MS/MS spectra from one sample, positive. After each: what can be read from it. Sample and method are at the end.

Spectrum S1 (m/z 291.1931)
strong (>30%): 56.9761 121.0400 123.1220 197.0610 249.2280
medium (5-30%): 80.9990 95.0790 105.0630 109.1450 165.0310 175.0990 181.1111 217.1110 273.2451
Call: Ion formula C16H28NaO3+; adduct and structure open. Another ion of the same compound would help confirm this. Some main peaks are unassigned, so the spectrum may be mixed. Retention time: 798 s.

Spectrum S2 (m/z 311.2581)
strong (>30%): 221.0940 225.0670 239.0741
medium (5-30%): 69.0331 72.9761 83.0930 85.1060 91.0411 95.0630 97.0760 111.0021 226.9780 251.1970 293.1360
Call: No formula scored well. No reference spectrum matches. Retention time: 798 s.

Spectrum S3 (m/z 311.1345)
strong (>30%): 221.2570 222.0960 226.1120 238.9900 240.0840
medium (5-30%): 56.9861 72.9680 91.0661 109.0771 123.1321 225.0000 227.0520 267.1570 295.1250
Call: Likely siloxane background ion. A better scan would help confirm this. Estimated probability 0.93. Retention time: 798 s.

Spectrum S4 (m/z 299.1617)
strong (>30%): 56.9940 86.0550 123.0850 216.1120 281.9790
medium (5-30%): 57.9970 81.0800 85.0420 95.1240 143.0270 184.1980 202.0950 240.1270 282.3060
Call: Tentative composition C17H24NaO3+. Another ion of the same compound would help confirm this. Some main peaks are unassigned, so the spectrum may be mixed. Retention time: 798 s.

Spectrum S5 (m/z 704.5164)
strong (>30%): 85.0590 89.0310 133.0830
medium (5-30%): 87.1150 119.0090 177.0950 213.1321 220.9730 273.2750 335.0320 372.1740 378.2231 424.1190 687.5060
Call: No formula scored well. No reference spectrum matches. Retention time: 798 s.

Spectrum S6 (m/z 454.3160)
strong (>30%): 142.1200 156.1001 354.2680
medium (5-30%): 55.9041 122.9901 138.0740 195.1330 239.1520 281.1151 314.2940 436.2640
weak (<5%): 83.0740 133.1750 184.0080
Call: Tentative composition C25H44NO6+. A better scan would help confirm this. Some main peaks are unassigned, so the spectrum may be mixed. Retention time: 799 s.

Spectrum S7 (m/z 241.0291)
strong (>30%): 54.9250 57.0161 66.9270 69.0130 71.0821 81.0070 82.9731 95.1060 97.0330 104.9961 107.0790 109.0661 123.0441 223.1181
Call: No formula scored well. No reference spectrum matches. Retention time: 799 s.

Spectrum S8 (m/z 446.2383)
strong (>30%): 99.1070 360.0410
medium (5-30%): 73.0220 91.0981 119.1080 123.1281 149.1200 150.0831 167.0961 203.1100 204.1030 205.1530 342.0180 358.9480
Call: Tentative composition C21H36NO9+. A better scan would help confirm this. Some main peaks are unassigned, so the spectrum may be mixed. Retention time: 799 s.

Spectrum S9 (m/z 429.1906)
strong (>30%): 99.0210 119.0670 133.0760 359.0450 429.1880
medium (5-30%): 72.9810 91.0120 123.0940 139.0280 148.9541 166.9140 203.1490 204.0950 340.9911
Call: No formula scored well. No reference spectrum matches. Retention time: 799 s.

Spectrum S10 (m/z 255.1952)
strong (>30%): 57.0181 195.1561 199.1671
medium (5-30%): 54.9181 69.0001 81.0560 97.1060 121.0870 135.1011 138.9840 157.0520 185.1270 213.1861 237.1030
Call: Tentative composition C15H27O3+. A better scan would help confirm this. Some main peaks are unassigned, so the spectrum may be mixed. Retention time: 799 s.

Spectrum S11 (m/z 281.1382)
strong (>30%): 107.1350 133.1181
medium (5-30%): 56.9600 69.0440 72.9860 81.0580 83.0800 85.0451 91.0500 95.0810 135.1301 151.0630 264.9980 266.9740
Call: Ion formula C15H21O5+; adduct and structure open. A better scan would help confirm this. Some main peaks are unassigned, so the spectrum may be mixed. Retention time: 800 s.

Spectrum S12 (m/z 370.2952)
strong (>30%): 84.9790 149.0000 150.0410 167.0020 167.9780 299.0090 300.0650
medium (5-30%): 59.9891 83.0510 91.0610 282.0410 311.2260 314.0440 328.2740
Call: Tentative composition C21H40NO4+. Some main peaks are unassigned, so the spectrum may be mixed. Retention time: 800 s.

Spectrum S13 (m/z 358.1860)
strong (>30%): 99.0070 [C4H3O3+] 100.0340
medium (5-30%): 54.9110 73.0700 81.0340 [C5H5O+] 91.1020 97.0781 123.1321 177.0480 191.2170 202.1441 [C10H20NO3+] 238.2070 270.0760 341.0731
Call: Tentative composition C17H28NO7+. Estimated probability 0.81. Retention time: 800 s.

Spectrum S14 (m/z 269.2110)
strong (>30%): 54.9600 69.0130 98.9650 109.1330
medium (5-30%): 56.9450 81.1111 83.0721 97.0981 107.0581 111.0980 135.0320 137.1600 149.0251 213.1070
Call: Ion formula C16H29O3+; adduct and structure open. A better scan would help confirm this. Some main peaks are unassigned, so the spectrum may be mixed. Retention time: 800 s.

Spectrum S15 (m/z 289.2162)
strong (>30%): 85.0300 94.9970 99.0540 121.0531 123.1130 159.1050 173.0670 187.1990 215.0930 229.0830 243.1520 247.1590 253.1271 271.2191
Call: Tentative composition C19H29O2+. Some main peaks are unassigned, so the spectrum may be mixed. Retention time: 800 s.

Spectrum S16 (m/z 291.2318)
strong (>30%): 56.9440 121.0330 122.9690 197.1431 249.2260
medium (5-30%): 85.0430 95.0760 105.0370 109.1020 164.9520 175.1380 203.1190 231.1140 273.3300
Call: Tentative composition C19H31O2+. Some main peaks are unassigned, so the spectrum may be mixed. Retention time: 800 s.

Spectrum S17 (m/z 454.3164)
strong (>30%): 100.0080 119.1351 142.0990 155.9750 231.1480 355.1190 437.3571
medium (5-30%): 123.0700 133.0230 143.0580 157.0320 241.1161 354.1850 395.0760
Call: Tentative composition C25H44NO6+. A better scan would help confirm this. Some main peaks are unassigned, so the spectrum may be mixed. Retention time: 800 s.

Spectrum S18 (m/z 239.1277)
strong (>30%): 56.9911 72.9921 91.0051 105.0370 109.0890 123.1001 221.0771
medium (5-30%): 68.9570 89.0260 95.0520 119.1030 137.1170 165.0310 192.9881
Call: Tentative composition C13H19O4+. Another ion of the same compound would help confirm this. Some main peaks are unassigned, so the spectrum may be mixed. Retention time: 800 s.

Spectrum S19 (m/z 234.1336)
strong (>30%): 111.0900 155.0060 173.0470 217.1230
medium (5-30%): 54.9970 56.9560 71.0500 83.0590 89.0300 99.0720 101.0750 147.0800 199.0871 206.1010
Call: Tentative composition C10H20NO5+. Some main peaks are unassigned, so the spectrum may be mixed. Retention time: 800 s.

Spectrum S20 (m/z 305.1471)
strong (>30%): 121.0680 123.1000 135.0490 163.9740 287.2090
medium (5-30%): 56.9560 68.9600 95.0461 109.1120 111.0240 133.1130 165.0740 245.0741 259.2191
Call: Tentative composition C14H22N2NaO4+. Another ion of the same compound would help confirm this. Retention time: 800 s.

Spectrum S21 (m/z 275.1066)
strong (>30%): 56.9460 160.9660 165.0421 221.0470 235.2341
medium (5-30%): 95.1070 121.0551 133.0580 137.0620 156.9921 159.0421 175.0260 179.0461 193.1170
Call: Ion formula C19H15O2+; adduct and structure open. A better scan would help confirm this. Some main peaks are unassigned, so the spectrum may be mixed. Retention time: 801 s.

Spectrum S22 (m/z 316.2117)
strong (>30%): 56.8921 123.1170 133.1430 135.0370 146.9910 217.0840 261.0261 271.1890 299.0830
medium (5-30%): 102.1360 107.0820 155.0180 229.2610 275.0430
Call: Tentative composition C16H30NO5+. Some main peaks are unassigned, so the spectrum may be mixed. Retention time: 801 s.

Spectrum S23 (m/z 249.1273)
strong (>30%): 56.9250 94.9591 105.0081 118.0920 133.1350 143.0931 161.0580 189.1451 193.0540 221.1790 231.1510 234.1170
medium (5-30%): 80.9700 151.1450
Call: No formula scored well. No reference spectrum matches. Retention time: 801 s.

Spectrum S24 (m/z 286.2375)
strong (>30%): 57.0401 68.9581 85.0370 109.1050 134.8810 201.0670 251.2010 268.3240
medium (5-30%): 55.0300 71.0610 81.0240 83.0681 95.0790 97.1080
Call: Tentative composition C16H32NO3+. Some main peaks are unassigned, so the spectrum may be mixed. Retention time: 801 s.

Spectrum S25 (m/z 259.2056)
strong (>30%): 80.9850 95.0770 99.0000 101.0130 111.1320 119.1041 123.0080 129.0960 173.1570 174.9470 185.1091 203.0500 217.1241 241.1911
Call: Tentative composition C18H27O+. Some main peaks are unassigned, so the spectrum may be mixed. Retention time: 801 s.

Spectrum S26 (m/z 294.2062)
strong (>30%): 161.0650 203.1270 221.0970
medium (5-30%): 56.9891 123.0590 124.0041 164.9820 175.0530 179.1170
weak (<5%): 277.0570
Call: Tentative composition C17H28NO3+. Some main peaks are unassigned, so the spectrum may be mixed. Retention time: 801 s.

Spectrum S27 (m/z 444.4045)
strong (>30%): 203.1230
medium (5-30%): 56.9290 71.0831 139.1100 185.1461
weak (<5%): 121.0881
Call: Tentative composition C26H54NO4+. Some main peaks are unassigned, so the spectrum may be mixed. Retention time: 801 s.

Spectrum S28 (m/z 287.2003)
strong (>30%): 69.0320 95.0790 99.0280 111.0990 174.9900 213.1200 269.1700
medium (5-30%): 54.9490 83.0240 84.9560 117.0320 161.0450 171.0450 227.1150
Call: No formula scored well. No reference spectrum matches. Retention time: 801 s.

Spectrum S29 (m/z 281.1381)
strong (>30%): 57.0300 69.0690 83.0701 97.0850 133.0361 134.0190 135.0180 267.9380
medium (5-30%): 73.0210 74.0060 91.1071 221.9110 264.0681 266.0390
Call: Ion formula C15H21O5+; adduct and structure open. A better scan would help confirm this. Some main peaks are unassigned, so the spectrum may be mixed. Retention time: 801 s.

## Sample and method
Organism or sample type: Homo sapiens
Mass spectrometer: Orbitrap Eclipse
Run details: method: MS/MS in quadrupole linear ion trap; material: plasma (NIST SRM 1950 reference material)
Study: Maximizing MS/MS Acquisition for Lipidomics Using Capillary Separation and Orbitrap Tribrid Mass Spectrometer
